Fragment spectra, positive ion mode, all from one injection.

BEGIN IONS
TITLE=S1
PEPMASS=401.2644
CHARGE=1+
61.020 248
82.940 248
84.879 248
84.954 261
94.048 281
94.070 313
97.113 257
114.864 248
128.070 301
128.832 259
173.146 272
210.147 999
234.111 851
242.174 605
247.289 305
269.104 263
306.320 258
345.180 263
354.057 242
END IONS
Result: The ion is C20H37N2O6+. This scan alone may not settle the call. RT 336 s.

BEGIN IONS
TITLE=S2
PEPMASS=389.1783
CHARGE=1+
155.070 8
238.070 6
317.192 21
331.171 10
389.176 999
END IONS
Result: Ion formula probably C16H30NaO9+. RT 312 s.
Structure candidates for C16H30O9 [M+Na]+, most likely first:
0.33 C=COCCOCCOCCOCCOCCOCCOCC(=O)O
0.07 COC1C(COCC(C)C)OC(OCC(=O)O)C(OCCO)C1OC
0.60 none of these
Annotated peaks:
389.176 C16H30NaO9+ precursor
331.171 C14H28NaO7+ loss of C2H2O2
317.192 C14H30NaO6+ loss of C2O3
155.070 C8H11O3+

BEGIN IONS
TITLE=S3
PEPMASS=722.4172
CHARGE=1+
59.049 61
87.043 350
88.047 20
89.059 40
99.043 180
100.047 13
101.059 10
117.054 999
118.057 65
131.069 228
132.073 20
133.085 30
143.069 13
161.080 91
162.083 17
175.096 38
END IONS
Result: Tentatively COC(=O)CCOCCOCCOCCOCCOCCOCCOCCOCCOCCOCCOCCOCCOCC(=O)OC or a related isomer (C31H60O17, [M+NH4]+). RT 348 s.
Structure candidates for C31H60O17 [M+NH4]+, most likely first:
0.28 COC(=O)CCOCCOCCOCCOCCOCCOCCOCCOCCOCCOCCOCCOCCOCC(=O)OC
0.22 COC(=O)CCOCCOCCOCCOCCOCCOCCOCCOCCOCCOCCOCCOCCOCCC(=O)O
0.50 none of these
Annotated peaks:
161.080 C7H13O4+
131.069 C6H11O3+
117.054 C5H9O3+
99.043 C5H7O2+
87.043 C4H7O2+
59.049 C3H7O+

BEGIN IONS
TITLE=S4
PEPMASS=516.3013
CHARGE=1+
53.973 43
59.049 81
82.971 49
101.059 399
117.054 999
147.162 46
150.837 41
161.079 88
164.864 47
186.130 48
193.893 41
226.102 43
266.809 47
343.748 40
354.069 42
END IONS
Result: Small ions: 117.054 C5H9O3+, 101.059 C5H9O2+, 59.049 C3H7O+. RT 339 s.

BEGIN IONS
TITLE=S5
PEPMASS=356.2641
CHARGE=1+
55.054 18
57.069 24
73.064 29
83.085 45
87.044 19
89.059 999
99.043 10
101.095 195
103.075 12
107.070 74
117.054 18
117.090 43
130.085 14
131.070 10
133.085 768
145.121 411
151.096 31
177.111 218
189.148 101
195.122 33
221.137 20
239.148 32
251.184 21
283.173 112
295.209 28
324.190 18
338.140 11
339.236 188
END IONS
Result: Likely CCCCOCCOCCOCCOCCOCCOCCO (C16H34O7, [M+NH4]+). RT 331 s.
Structure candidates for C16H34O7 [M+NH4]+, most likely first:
0.70 CCCCOCCOCCOCCOCCOCCOCCO
0.03 CC(C)COCCOCCOCCOCCOCCOCCO
0.27 none of these
Annotated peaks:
339.236 C16H35O7+ loss of NH3
283.173 C12H27O7+ from *OCCOCCOCCOCCOCCOCCO
189.148 C10H21O3+ from *CCOCCOCCOCCCC
177.111 C8H17O4+ from *CCOCCOCCOCCO
145.121 C8H17O2+ from *CCOCCOCCCC
117.090 C6H13O2+ from *OCCOCCCC
107.070 C4H11O3+ from *OCCOCCO
101.095 C6H13O+ from *CCOCCCC
89.059 C4H9O2+ from *CCOCCO
83.085 C6H11+

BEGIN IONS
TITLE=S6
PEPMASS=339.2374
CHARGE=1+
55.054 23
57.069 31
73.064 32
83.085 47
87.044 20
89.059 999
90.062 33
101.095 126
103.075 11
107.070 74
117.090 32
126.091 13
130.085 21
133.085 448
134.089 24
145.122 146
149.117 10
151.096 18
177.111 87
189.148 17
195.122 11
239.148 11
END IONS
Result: Tentatively CCCCOCCOCCOCCOCCOCCOCCO (C16H34O7, [M+H]+). RT 331 s.
Structure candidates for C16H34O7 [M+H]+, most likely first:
0.66 CCCCOCCOCCOCCOCCOCCOCCO
0.04 CCC(C)C(O)COCCOCCOCCOCCOCCO
0.30 none of these
Annotated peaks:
177.111 C8H17O4+ loss of C8H18O3
145.122 C8H17O2+ loss of C8H18O5
107.070 C4H11O3+
101.095 C6H13O+
89.059 C4H9O2+
83.085 C6H11+

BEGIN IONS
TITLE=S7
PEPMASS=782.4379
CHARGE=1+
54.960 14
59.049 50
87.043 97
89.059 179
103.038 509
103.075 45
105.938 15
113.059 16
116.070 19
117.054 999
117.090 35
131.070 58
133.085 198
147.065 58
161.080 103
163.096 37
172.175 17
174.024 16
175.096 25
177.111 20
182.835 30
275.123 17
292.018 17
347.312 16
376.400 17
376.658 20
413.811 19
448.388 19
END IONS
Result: Tentatively COC(=O)COCCOCCOCCOCCOCCOCCOCCOCCOCCOCCOCCOCCOCCOCCOCC(=O)O (C33H64O19, [M+NH4]+). Class: Carboxylic acids and derivatives. RT 311 s.
Structure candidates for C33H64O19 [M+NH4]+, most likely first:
0.66 COC(=O)COCCOCCOCCOCCOCCOCCOCCOCCOCCOCCOCCOCCOCCOCCOCC(=O)O
0.34 none of these
Annotated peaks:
161.080 C7H13O4+
147.065 C6H11O4+
131.070 C6H11O3+
117.054 C5H9O3+
103.075 C5H11O2+
103.038 C4H7O3+
89.059 C4H9O2+
87.043 C4H7O2+
59.049 C3H7O+

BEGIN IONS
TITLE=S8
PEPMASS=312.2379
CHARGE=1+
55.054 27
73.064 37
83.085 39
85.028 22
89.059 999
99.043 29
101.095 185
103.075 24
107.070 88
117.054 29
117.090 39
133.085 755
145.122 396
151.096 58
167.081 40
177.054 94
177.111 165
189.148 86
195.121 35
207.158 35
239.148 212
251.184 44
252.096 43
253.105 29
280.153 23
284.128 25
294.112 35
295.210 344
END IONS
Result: Likely 2-[2-[2-[2-(2-butoxyethoxy)ethoxy]ethoxy]ethoxy]ethanol, CCCCOCCOCCOCCOCCOCCO (C14H30O6, [M+NH4]+). RT 319 s.
Structure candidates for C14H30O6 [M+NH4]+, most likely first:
0.72 2-[2-[2-[2-(2-butoxyethoxy)ethoxy]ethoxy]ethoxy]ethanol, CCCCOCCOCCOCCOCCOCCO
0.28 none of these
Annotated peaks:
295.210 C14H31O6+ loss of NH3
251.184 C12H27O5+ from *OCCOCCOCCOCCOCCCC
239.148 C10H23O6+ from *OCCOCCOCCOCCOCCO
151.096 C6H15O4+ from *OCCOCCOCCO
145.122 C8H17O2+ from *CCOCCOCCCC
107.070 C4H11O3+ from *OCCOCCO
101.095 C6H13O+ from *CCOCCCC
89.059 C4H9O2+ from *CCOCCO

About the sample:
Source given for the study: environmental samples
Instrument: LTQ Orbitrap Elite
Study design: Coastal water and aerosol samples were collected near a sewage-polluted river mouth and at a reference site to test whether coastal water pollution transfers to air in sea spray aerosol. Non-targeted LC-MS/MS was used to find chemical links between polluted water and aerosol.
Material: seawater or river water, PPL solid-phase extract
Dataset: IB2020 Ocean-Air transport Non-targted MS/MS pos/neg mode (Full Dataset)
